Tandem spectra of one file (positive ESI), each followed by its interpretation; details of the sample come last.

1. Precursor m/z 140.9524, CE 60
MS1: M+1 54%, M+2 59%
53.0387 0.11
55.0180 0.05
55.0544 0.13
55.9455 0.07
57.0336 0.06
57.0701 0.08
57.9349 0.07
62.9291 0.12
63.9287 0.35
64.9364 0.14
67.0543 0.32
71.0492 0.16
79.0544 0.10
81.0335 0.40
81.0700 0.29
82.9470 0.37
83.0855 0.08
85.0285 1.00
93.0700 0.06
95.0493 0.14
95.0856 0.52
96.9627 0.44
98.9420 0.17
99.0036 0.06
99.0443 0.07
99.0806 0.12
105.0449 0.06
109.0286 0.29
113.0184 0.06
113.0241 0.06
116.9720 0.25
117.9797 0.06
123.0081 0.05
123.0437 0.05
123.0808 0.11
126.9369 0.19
Mass differences fit C2H2O to 98.9420, CO2 to 96.9627. Retention time: 5.5 min.

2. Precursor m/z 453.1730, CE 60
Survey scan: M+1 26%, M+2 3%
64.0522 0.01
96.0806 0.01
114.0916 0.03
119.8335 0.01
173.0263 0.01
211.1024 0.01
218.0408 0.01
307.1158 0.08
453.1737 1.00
Tentative composition C20H30NaO10+. A better scan would help confirm this. (p = 0.72). Retention time: 5.5 min.
Assigned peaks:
- 307.1158 = C14H20NaO6+
- 453.1737 = C20H30NaO10+ (precursor)

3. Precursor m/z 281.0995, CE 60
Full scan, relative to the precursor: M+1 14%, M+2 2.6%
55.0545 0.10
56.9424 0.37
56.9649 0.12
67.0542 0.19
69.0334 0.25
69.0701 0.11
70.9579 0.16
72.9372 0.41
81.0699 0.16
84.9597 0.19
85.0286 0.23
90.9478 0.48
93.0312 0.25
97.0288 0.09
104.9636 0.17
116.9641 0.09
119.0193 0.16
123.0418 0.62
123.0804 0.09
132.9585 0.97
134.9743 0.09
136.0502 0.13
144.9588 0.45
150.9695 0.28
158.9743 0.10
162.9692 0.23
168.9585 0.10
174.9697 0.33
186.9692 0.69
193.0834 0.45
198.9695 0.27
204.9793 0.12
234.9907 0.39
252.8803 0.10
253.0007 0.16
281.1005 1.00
C12H18NaO6+; most likely C12H18O6 as [M+Na]+. No structure assigned. Some main peaks are unassigned, so the spectrum may be mixed. Retention time: 5.5 min.

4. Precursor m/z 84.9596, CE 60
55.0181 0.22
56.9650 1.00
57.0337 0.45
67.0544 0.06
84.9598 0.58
Reads as inorganic or metal-containing ion. (p = 0.80) The spectrum may be mixed. Retention time: 5.5 min.

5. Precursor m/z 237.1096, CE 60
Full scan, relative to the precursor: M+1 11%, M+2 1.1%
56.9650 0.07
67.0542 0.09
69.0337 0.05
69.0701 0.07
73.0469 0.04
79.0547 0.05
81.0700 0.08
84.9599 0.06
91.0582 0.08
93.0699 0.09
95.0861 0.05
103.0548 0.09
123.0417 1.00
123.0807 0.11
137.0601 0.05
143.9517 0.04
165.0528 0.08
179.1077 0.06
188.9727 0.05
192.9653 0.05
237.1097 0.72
C11H18NaO4+; most likely C11H18O4 as [M+Na]+. No structure assigned. (p = 0.77). Retention time: 5.5 min.
Assigned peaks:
- 67.0542 = C5H7+
- 69.0337 = C4H5O+
- 69.0701 = C5H9+
- 79.0547 = C6H7+
- 81.0700 = C6H9+
- 93.0699 = C7H9+
- 95.0861 = C7H11+
- 103.0548 = C8H7+
- 123.0417 = C5H8NaO2+
- 123.0807 = C8H11O+
- 137.0601 = C8H9O2+
- 165.0528 = C7H10NaO3+ (loss of C4H8O)
- 179.1077 = C11H15O2+ (loss of H3NaO2)
- 237.1097 = C11H18NaO4+ (precursor)

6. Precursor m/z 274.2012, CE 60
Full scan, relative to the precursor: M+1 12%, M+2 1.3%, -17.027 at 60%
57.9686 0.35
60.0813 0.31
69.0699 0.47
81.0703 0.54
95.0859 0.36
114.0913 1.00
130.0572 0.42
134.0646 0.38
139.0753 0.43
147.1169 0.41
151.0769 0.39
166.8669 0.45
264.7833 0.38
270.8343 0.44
Tentative composition C14H28NO4+. (p = 0.59). Retention time: 5.5 min.
Assigned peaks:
- 60.0813 = C3H10N+
- 69.0699 = C5H9+
- 81.0703 = C6H9+
- 95.0859 = C7H11+
- 114.0913 = C6H12NO+
- 139.0753 = C8H11O2+
- 147.1169 = C11H15+

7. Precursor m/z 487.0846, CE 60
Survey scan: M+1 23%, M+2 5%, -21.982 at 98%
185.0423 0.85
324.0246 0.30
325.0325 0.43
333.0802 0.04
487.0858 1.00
[M+Na]+ of C21H20O12; a weak lead is Hyperoside, O=c1c(OC2OC(CO)C(O)C(O)C2O)c(-c2ccc(O)c(O)c2)oc2cc(O)cc(O)c12 or something close to it. (p = 0.65). Retention time: 5.5 min.
Ranked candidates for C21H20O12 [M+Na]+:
- 65% Hyperoside, O=c1c(OC2OC(CO)C(O)C(O)C2O)c(-c2ccc(O)c(O)c2)oc2cc(O)cc(O)c12
- 8% Isoquercitroside, O=c1c(OC2OC(C(O)CO)C(O)C2O)c(-c2ccc(O)c(O)c2)oc2cc(O)cc(O)c12
- 27% none of these
Assigned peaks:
- 185.0423 = C6H10NaO5+
- 324.0246 = C15H9NaO7+•
- 325.0325 = C15H10NaO7+
- 487.0858 = C21H20NaO12+ (precursor)

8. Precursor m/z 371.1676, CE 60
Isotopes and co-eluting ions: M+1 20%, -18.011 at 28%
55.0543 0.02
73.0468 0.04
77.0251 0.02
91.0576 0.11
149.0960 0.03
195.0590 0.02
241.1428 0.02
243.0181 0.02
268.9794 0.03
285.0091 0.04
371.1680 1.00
Tentative composition C16H28NaO8+. A better scan would help confirm this. Retention time: 5.5 min.

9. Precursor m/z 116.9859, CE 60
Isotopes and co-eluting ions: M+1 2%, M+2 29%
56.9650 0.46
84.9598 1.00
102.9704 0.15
Reads as inorganic or metal-containing ion. (p = 0.80). Retention time: 5.5 min.

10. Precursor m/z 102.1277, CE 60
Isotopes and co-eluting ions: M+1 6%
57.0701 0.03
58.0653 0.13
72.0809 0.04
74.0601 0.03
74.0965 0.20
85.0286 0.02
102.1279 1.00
Tentatively Triethylamine, CCN(CC)CC (C6H15N, [M+H]+). (p = 0.62). Retention time: 5.5 min.
Ranked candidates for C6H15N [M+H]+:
- 62% Triethylamine, CCN(CC)CC
- 38% none of these
Assigned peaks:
- 57.0701 = C4H9+ (loss of C2H7N)
- 58.0653 = C3H8N+ (loss of C3H8)
- 72.0809 = C4H10N+ (loss of C2H6)
- 74.0965 = C4H12N+ (loss of C2H4)
- 102.1279 = C6H16N+ (precursor)

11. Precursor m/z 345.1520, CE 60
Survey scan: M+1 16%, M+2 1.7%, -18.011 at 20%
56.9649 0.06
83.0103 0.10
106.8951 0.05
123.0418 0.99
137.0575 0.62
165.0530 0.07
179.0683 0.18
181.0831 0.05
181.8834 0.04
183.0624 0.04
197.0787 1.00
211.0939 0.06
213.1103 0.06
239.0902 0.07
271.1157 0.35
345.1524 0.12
C14H26NaO8+; most likely C14H26O8 as [M+Na]+. No structure assigned. (p = 0.74). Retention time: 5.6 min.
Assigned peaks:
- 83.0103 = C2H4NaO2+
- 123.0418 = C5H8NaO2+
- 137.0575 = C6H10NaO2+
- 165.0530 = C7H10NaO3+
- 179.0683 = C8H12NaO3+
- 181.0831 = C8H14NaO3+
- 183.0624 = C7H12NaO4+
- 197.0787 = C8H14NaO4+
- 211.0939 = C9H16NaO4+
- 213.1103 = C9H18NaO4+
- 239.0902 = C10H16NaO5+
- 271.1157 = C11H20NaO6+ (loss of C3H6O2)
- 345.1524 = C14H26NaO8+ (precursor)

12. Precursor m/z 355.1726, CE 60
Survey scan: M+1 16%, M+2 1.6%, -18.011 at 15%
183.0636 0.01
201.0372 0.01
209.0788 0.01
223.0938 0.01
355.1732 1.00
C16H28NaO7+; most likely C16H28O7 as [M+Na]+. No structure assigned. (p = 0.89). Retention time: 5.6 min.
Ranked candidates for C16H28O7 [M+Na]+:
- 6% CC(C)=CCC(O)C(C)=CCOC1OC(CO)C(O)C(O)C1O
- 4% C=CC(C)(O)CCC=C(C)COC1OC(CO)C(O)C(O)C1O
- 90% none of these
Assigned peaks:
- 183.0636 = C7H12NaO4+
- 201.0372 = C6H10NaO6+
- 209.0788 = C9H14NaO4+
- 223.0938 = C10H16NaO4+
- 355.1732 = C16H28NaO7+ (precursor)

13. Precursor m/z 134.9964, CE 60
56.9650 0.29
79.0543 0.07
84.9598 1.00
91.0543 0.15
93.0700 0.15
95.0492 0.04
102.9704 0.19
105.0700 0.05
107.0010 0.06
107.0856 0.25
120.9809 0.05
Likely calcium adduct ion: CaC2H7O4+. (p = 0.78) The spectrum may be mixed. Retention time: 5.6 min.

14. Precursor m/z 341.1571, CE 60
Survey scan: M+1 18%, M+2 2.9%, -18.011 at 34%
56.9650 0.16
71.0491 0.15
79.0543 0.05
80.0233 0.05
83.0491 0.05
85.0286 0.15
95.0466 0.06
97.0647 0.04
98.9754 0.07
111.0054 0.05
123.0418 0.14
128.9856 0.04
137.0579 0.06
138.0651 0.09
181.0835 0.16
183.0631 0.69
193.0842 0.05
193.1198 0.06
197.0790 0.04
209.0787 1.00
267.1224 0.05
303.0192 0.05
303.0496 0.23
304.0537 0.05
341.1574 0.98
C15H26NaO7+; most likely C15H26O7 as [M+Na]+. No structure assigned. (p = 0.76). Retention time: 5.6 min.
Assigned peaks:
- 71.0491 = C4H7O+
- 79.0543 = C6H7+
- 83.0491 = C5H7O+
- 85.0286 = C4H5O2+
- 95.0466 = C4H8NaO+
- 97.0647 = C6H9O+
- 111.0054 = C3H4NaO3+
- 123.0418 = C5H8NaO2+
- 137.0579 = C6H10NaO2+
- 181.0835 = C8H14NaO3+
- 183.0631 = C7H12NaO4+
- 193.0842 = C9H14NaO3+
- 193.1198 = C10H18NaO2+
- 197.0790 = C8H14NaO4+
- 209.0787 = C9H14NaO4+
- 267.1224 = C14H19O5+ (loss of CH7NaO2)
- 341.1574 = C15H26NaO7+ (precursor)

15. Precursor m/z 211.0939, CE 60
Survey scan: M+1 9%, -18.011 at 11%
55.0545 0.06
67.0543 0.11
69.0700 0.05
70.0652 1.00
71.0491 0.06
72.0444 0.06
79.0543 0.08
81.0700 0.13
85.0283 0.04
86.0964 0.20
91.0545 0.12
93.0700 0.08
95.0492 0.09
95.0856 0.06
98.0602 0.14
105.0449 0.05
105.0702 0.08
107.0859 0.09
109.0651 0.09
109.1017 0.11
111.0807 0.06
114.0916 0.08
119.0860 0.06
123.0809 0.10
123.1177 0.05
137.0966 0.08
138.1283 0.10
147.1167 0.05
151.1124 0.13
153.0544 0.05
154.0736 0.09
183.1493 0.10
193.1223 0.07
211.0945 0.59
Low-mass fragments fit 111.0807 C7H11O+, 109.1017 C8H13+, 105.0449 C6H5N2+, 95.0856 C7H11+, 81.0700 C6H9+, 72.0444 C3H6NO+, 71.0491 C4H7O+, 70.0652 C4H8N+, 69.0700 C5H9+, 67.0543 C5H7+, 55.0545 C4H7+. Possible markers: 70.0652 (proline immonium). Candidate ion formulas, none certain: C7H11N6O2+, score 0.26. Retention time: 5.6 min.

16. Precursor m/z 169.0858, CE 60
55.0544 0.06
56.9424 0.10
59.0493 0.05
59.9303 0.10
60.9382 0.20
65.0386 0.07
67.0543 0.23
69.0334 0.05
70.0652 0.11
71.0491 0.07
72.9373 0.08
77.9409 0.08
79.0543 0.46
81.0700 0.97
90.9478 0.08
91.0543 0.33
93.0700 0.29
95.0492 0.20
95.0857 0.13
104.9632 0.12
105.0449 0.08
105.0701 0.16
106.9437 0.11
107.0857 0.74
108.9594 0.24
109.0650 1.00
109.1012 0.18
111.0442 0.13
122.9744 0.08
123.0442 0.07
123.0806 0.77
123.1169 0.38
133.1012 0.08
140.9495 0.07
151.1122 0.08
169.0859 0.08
Mass differences fit CH2O2 to 123.0806, C2H4O2 to 109.0650. Low-mass fragments fit 123.0806 C8H11O+, 123.0442 C7H7O2+, 111.0442 C6H7O2+, 109.1012 C8H13+, 109.0650 C7H9O+, 107.0857 C8H11+, 105.0701 C8H9+, 95.0857 C7H11+, 95.0492 C6H7O+, 93.0700 C7H9+, 91.0543 C7H7+, 81.0700 C6H9+, 79.0543 C6H7+, 71.0491 C4H7O+, 69.0334 C4H5O+, 67.0543 C5H7+, 65.0386 C5H5+, 59.0493 C3H7O+, 55.0544 C4H7+. Possible markers: 91.0543 (benzyl or tropylium). The spectrum may be mixed. Retention time: 5.6 min.

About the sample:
Sample origin: Cormus domestica
Mass spectrometer: Thermo Q Exactive Orbitrap
Preparation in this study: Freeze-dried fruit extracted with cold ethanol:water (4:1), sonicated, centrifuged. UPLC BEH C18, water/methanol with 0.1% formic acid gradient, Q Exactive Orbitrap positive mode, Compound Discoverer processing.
Sample metadata: extract: ethanol:water 4:1; time: T1 (harvest ripening stage 1); method: positive mode, data-dependent top5 MS2; material: fruit; chromatography: Reversed phase; ACQUITY UPLC BEH C18 (100 x 2.1mm,1.7um)
Dataset: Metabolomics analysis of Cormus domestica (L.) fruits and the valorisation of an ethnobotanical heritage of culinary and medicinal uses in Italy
